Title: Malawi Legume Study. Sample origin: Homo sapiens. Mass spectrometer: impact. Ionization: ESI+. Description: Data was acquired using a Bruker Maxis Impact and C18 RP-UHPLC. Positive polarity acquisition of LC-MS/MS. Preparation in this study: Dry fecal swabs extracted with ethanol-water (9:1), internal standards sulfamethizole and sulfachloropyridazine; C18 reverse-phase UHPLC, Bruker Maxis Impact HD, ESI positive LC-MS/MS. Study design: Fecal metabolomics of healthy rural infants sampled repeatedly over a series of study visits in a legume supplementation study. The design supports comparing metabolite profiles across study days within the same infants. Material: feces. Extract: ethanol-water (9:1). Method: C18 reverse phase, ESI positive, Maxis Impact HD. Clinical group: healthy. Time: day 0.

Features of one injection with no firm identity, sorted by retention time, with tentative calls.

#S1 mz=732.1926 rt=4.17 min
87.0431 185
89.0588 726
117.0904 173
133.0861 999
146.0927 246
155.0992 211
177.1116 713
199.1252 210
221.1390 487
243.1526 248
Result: Best ion formula, uncertain: C37H34NO15+. A better scan would help confirm this. Confidence 0.74.

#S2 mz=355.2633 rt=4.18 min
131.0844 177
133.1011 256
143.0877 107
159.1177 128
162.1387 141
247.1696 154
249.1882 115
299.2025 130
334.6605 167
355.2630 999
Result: Best ion formula, uncertain: C24H35O2+.

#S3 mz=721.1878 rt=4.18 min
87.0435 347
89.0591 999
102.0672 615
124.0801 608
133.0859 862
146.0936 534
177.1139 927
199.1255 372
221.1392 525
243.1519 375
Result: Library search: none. No confident formula. Fragments with one fitting formula: 89.0591 C4H9O2+, 87.0435 C4H7O2+. Possible markers: 89.0591 (polyethylene glycol unit).

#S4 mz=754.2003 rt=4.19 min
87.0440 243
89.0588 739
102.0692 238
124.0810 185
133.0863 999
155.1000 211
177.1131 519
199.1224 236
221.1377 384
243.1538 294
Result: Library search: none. No confident formula. Fragments with one fitting formula: 89.0588 C4H9O2+, 87.0440 C4H7O2+. Possible markers: 89.0588 (polyethylene glycol unit).

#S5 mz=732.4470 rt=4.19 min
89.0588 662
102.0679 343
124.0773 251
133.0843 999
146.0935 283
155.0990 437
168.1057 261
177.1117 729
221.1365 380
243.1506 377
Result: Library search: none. No confident formula. Fragments with one fitting formula: 89.0588 C4H9O2+. Possible markers: 89.0588 (polyethylene glycol unit).

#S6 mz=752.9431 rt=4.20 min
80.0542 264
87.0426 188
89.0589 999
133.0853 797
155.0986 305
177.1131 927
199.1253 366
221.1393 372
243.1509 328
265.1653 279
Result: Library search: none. No confident formula. Fragments with one fitting formula: 89.0589 C4H9O2+. Possible markers: 89.0589 (polyethylene glycol unit).

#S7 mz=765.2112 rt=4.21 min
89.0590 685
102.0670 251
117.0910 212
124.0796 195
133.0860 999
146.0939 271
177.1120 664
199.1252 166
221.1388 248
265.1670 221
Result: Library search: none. No confident formula. Fragments with one fitting formula: 89.0590 C4H9O2+. Possible markers: 89.0590 (polyethylene glycol unit).

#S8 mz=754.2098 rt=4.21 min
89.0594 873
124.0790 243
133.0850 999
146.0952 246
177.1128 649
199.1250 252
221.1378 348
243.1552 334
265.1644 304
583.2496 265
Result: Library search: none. No confident formula. Fragments with one fitting formula: 89.0594 C4H9O2+. Possible markers: 89.0594 (polyethylene glycol unit).

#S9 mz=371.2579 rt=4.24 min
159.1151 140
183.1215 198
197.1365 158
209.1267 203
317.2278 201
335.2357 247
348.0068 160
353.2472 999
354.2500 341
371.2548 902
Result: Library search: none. No confident formula. Mass differences fit H2O to 353.2472, 2 H2O to 335.2357, 3 H2O to 317.2278.

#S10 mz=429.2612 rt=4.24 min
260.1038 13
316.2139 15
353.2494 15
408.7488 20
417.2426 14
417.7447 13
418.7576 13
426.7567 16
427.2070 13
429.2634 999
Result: Best ion formula, uncertain: C24H38NaO5+. A better scan would help confirm this.

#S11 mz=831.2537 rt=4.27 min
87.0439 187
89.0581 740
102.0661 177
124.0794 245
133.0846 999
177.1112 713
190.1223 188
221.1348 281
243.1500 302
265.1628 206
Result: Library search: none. No confident formula. Fragments with one fitting formula: 87.0439 C4H7O2+.

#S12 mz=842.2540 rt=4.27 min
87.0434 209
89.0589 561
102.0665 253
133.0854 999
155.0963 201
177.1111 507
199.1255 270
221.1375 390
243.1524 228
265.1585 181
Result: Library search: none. No confident formula. Fragments with one fitting formula: 89.0589 C4H9O2+, 87.0434 C4H7O2+. Possible markers: 89.0589 (polyethylene glycol unit).

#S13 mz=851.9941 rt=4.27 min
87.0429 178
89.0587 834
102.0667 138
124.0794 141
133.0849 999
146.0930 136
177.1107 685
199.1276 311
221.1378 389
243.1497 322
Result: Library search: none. No confident formula. Fragments with one fitting formula: 89.0587 C4H9O2+, 87.0429 C4H7O2+. Possible markers: 89.0587 (polyethylene glycol unit).

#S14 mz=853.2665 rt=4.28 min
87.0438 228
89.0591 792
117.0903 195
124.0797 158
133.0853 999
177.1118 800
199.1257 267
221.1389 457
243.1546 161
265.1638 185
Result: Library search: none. No confident formula. Fragments with one fitting formula: 89.0591 C4H9O2+, 87.0438 C4H7O2+. Possible markers: 89.0591 (polyethylene glycol unit).

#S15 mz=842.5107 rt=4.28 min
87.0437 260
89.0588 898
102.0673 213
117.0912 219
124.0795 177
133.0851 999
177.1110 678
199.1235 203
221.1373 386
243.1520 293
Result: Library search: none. No confident formula. Fragments with one fitting formula: 89.0588 C4H9O2+, 87.0437 C4H7O2+. Possible markers: 89.0588 (polyethylene glycol unit).

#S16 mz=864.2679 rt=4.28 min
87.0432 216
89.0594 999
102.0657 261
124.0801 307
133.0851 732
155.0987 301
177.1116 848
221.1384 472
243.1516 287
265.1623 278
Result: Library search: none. No confident formula. Fragments with one fitting formula: 89.0594 C4H9O2+, 87.0432 C4H7O2+. Possible markers: 89.0594 (polyethylene glycol unit).

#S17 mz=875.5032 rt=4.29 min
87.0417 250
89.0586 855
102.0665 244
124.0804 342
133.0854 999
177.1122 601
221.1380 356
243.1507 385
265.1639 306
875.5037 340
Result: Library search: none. No confident formula. Fragments with one fitting formula: 89.0586 C4H9O2+. Possible markers: 89.0586 (polyethylene glycol unit).

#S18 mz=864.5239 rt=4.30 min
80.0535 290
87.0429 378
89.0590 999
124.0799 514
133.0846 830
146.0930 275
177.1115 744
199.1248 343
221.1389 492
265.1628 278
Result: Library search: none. No confident formula. Fragments with one fitting formula: 89.0590 C4H9O2+, 87.0429 C4H7O2+. Possible markers: 89.0590 (polyethylene glycol unit).

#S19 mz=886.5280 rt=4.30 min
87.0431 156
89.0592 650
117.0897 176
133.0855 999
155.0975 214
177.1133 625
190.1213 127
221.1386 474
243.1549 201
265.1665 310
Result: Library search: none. No confident formula. Fragments with one fitting formula: 89.0592 C4H9O2+, 87.0431 C4H7O2+. Possible markers: 89.0592 (polyethylene glycol unit).

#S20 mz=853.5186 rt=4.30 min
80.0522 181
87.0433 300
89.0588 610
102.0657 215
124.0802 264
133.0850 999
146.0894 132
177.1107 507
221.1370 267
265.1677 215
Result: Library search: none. No confident formula. Fragments with one fitting formula: 89.0588 C4H9O2+, 87.0433 C4H7O2+. Possible markers: 89.0588 (polyethylene glycol unit).

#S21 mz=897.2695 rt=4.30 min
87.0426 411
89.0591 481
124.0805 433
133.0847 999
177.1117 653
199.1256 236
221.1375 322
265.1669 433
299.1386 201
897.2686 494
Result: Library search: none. No confident formula. Fragments with one fitting formula: 89.0591 C4H9O2+. Possible markers: 89.0591 (polyethylene glycol unit).

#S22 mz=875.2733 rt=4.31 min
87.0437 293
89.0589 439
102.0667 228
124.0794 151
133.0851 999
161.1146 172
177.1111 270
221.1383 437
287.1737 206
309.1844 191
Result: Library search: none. No confident formula. Fragments with one fitting formula: 89.0589 C4H9O2+, 87.0437 C4H7O2+. Possible markers: 89.0589 (polyethylene glycol unit).

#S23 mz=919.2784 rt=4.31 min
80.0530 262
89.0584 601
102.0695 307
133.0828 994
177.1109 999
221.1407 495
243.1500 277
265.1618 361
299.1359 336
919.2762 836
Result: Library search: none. No confident formula.

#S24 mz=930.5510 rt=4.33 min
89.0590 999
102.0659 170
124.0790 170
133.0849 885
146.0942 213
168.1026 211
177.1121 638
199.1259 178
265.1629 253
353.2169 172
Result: Best ion formula, uncertain: C47H80NO17+. Another ion of the same compound would help confirm this. Confidence 0.56.

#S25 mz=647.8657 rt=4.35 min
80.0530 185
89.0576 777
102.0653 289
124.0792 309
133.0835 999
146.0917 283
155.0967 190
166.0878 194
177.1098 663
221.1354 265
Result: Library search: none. No confident formula. Fragments with one fitting formula: 146.0917 C5H12N3O2+, 102.0653 C3H8N3O+.

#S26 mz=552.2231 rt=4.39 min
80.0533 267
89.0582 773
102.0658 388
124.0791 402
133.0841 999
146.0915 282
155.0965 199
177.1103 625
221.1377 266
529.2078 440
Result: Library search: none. No confident formula. Fragments with one fitting formula: 146.0915 C5H12N3O2+.

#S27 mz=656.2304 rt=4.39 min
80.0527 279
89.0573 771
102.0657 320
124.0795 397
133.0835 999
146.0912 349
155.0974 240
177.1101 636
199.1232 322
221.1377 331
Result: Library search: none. No confident formula. Fragments with one fitting formula: 146.0912 C5H12N3O2+.

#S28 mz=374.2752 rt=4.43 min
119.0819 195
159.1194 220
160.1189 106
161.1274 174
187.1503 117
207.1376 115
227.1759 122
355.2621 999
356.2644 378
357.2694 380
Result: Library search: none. No confident formula.

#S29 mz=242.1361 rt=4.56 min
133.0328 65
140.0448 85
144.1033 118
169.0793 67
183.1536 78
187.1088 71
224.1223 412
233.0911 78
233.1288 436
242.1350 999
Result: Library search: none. No confident formula. Fragments with one fitting formula: 144.1033 C7H14NO2+.

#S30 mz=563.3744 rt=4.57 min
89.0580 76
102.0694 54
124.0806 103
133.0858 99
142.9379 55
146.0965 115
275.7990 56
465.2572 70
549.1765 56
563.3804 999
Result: The ion is C27H56NaO10+. Another ion of the same compound would help confirm this.

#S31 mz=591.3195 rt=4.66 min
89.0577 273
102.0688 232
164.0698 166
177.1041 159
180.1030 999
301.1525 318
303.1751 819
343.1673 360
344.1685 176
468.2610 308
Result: Best ion formula, uncertain: C33H43N4O6+. Likely class: Tetrapyrroles and derivatives. Confidence 0.57.

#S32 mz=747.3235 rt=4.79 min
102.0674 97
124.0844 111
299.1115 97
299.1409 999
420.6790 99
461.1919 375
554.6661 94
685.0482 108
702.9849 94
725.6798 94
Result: Best ion formula, uncertain: C39H47N4O11+. A better scan would help confirm this. Confidence 0.72.
Chance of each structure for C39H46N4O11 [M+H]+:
- C=CC1=C(C)C(=Cc2[nH]c(Cc3[nH]c(C=C4NC(=O)C(C)=C4C=C)c(C)c3CCC(=O)OCC3OC(O)C(O)C(O)C3O)c(CCC(=O)O)c2C)NC1=O, p=25%
- C=CC1=C(C)C(=Cc2[nH]c(Cc3[nH]c(C=C4NC(=O)C(C)=C4C=C)c(C)c3CCC(=O)O)c(CCC(=O)OC3OC(CO)C(O)C(O)C3O)c2C)NC1=O, p=13%
- other, p=62%

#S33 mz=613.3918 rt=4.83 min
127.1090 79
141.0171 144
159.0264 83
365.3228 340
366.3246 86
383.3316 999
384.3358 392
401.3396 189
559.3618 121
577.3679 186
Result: Best ion formula, uncertain: C33H57O10+. A better scan would help confirm this. Confidence 0.90.
Chance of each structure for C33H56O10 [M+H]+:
- cholestane-3,7,12,25-tetrol-3-glucuronide, CC(CCCC(C)(C)O)C1CCC2C3C(O)CC4CC(OC5OC(C(=O)O)C(O)C(O)C5O)CCC4(C)C3CC(O)C12C, p=12%
- other, p=88%

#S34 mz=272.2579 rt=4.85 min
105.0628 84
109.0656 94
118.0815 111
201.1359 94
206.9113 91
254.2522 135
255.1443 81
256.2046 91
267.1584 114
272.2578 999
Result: Best ion formula, uncertain: C16H34NO2+.
